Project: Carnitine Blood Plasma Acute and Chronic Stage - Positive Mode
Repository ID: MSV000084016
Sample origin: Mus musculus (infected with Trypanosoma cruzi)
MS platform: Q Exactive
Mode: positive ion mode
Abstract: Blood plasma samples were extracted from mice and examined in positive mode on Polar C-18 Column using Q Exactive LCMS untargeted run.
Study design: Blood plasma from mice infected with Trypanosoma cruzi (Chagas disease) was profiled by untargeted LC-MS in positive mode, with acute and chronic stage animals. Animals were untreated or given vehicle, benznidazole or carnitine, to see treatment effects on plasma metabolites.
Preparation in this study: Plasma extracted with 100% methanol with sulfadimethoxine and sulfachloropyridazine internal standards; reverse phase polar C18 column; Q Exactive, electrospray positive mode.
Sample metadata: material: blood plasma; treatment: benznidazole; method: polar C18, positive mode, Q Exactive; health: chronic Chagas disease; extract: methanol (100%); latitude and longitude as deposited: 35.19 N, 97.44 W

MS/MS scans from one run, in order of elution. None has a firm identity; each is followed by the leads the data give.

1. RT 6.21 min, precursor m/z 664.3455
[55.0186, 0.13] C3H3O+;[55.0549, 0.10] C4H7+;
[56.0502, 0.13] C3H6N+;[58.0658, 0.11] C3H8N+;
[67.0549, 0.40] C5H7+;[69.0705, 0.12] C5H9+;
[79.0547, 0.38] C6H7+;[81.0704, 0.27] C6H9+;
[86.0605, 0.35] C4H8NO+;[91.0546, 0.44] C7H7+;
[93.0703, 0.23] C7H9+;[94.0654, 0.12] C6H8N+;
[95.0495, 0.28] C6H7O+;[95.0859, 0.19] C7H11+;
[97.0286, 0.11] C5H5O2+;[105.0701, 0.20] C8H9+;
[106.0654, 0.20] C7H8N+;[110.0602, 0.14] C6H8NO+;
[119.0856, 0.19] C9H11+;[122.0602, 0.73] C7H8NO+;
[124.0759, 0.12] C7H10NO+;[129.0549, 0.11] C6H9O3+;
[131.0854, 0.10] C10H11+;[133.1013, 0.11] C10H13+;
[134.0600, 0.11] C8H8NO+;[140.0706, 0.41] C7H10NO2+;
[152.0705, 0.42] C8H10NO2+;[170.0810, 0.18] C8H12NO3+;
[188.0917, 0.59] C8H14NO4+;[206.1017, 0.12];
[220.0367, 0.21] C7H11NO5P+;[361.2731, 1.00];
[502.2925, 0.11] C25H45NO7P+ (C6H10O5 lost);[562.2917, 0.34] C27H47O10P+•;
[580.3029, 0.68];[610.3112, 0.11] C28H51O12P+•
Annotation: Ion C31H55NO12P+, likely [M+H]+ of C31H54NO12P; structure open. Confidence 0.92.
Ranked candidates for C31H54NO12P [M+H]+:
14% CCCCCC=CCC=CCC=CCC=CCCCC(=O)OC(CO)COP(=O)(O)OCCNCC1(O)OCC(O)C(O)C1O (in silico)
8% CCCCCC=CCC=CCC=CCC=CCCCC(=O)OCC(O)COP(=O)(O)OCCNCC1(O)OCC(O)C(O)C1O (in silico)
78% something else

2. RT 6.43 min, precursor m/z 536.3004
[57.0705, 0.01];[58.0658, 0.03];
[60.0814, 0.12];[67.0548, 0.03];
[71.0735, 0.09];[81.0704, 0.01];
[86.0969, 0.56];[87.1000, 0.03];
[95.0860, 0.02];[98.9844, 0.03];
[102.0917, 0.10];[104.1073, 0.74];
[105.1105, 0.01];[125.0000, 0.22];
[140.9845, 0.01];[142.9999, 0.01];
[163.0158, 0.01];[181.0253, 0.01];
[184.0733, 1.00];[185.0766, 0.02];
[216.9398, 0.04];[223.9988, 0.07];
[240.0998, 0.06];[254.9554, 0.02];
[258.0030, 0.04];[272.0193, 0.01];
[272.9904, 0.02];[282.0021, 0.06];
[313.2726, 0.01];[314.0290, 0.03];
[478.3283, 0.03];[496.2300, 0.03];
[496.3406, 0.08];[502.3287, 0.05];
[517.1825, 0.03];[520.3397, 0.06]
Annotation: Fragments with one fitting formula: 104.1073 C5H14NO+, 102.0917 C5H12NO+, 86.0969 C5H12N+, 60.0814 C3H10N+. Tentative formulas, best first: C25H47NO9P+, score 0.13. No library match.

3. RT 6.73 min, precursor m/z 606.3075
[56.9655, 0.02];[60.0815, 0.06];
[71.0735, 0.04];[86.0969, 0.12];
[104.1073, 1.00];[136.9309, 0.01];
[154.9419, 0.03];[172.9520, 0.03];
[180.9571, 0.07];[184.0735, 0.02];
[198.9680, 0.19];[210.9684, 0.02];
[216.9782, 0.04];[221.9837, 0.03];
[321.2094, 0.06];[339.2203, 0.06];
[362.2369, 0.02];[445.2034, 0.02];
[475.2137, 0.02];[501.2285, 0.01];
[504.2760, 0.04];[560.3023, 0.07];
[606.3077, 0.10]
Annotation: Fragments with one fitting formula: 104.1073 C5H14NO+, 86.0969 C5H12N+, 60.0815 C3H10N+. Tentative formulas, best first: C30H49NNaO8S+, score 0.28. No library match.

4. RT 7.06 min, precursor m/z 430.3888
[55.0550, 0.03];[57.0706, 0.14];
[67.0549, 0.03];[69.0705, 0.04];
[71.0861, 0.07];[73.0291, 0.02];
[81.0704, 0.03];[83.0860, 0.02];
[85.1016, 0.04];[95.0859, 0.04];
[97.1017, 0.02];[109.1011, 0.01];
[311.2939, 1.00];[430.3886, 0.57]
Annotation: The ion is C25H52NO4+.

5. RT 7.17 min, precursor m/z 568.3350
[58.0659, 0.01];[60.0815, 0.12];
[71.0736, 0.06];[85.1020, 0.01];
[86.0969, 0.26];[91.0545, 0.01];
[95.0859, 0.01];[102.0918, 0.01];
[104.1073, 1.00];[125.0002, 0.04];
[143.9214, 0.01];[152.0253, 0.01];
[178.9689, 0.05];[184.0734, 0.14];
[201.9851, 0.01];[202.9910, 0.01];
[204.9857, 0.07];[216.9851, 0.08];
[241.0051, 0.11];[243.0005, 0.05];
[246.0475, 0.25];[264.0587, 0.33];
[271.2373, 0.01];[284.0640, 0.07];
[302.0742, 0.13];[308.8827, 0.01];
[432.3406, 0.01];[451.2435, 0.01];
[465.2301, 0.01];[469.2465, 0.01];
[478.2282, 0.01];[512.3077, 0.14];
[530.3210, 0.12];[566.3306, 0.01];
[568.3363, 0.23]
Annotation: Fragments with one fitting formula: 104.1073 C5H14NO+, 86.0969 C5H12N+, 60.0815 C3H10N+. No formula scored well. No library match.

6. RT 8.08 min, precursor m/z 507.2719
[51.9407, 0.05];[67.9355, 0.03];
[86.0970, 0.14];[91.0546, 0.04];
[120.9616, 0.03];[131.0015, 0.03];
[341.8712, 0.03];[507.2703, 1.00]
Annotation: Fragments with one fitting formula: 91.0546 C7H7+, 86.0970 C5H12N+. No formula scored well. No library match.

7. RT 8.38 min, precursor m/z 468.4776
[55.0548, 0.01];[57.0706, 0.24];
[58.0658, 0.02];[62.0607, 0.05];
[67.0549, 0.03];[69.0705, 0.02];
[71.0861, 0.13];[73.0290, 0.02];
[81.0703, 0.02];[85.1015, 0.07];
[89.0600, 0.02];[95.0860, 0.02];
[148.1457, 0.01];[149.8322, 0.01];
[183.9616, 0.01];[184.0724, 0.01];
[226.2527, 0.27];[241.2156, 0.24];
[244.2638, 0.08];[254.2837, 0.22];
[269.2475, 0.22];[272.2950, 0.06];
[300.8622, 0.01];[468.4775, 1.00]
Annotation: Fragments with one fitting formula: 95.0860 C7H11+, 89.0600 C4H9O2+, 85.1015 C6H13+, 81.0703 C6H9+, 73.0290 C3H5O2+, 71.0861 C5H11+, 69.0705 C5H9+, 67.0549 C5H7+, 62.0607 C2H8NO+, 58.0658 C3H8N+, 57.0706 C4H9+, 55.0548 C4H7+. No formula scored well. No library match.

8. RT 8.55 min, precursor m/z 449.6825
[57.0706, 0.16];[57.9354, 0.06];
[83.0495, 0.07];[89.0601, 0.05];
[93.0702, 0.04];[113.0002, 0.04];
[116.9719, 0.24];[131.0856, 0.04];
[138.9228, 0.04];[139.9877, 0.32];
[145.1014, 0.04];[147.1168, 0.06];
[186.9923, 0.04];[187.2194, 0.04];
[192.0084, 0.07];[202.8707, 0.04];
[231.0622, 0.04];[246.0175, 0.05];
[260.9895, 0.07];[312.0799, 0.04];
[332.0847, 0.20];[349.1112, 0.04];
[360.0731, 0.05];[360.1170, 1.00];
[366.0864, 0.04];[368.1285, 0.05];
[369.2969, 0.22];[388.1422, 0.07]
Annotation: Fragments with one fitting formula: 147.1168 C11H15+, 89.0601 C4H9O2+, 83.0495 C5H7O+, 57.0706 C4H9+. No formula scored well. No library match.
